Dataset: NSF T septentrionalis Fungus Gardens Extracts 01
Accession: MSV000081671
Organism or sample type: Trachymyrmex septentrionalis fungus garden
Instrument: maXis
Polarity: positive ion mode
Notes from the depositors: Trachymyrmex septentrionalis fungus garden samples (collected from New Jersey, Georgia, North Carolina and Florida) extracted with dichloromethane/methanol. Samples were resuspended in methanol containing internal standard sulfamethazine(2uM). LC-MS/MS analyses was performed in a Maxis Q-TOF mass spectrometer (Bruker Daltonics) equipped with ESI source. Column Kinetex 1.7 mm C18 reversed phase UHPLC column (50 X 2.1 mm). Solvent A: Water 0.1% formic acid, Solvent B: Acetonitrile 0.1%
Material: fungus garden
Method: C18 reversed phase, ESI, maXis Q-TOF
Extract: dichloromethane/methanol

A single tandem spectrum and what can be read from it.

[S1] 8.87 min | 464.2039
very strong (> 50 %): 464.2066 [C25H31NNaO6+ (precursor)]
strong (15–50 %): 346.1276 [C18H20NO6+], 386.1562 [C19H25NNaO6+ (loss of C6H6)]
medium (4–15 %): 211.1458, 238.1296, 268.0834, 347.1296, 381.3461, 387.1651 [C19H26NNaO6+•], 461.4054, 462.4024
weak (≤ 4 %): 179.0800, 180.0904, 191.1063 [C12H15O2+], 193.0991, 197.1362, 200.1220, 208.1229, 215.0419, 223.1505, 231.1748 [C16H23O+], 236.1427 [C17H18N+], 240.1853, 242.1961, 257.1986, 280.1839, 280.2142, 282.2280, 307.1774, 340.1837, 351.2180, 365.1514, 387.2130, 402.3868, 445.2122, 462.3558
Result: Tentative composition C25H31NNaO6+. Estimated probability 0.66.
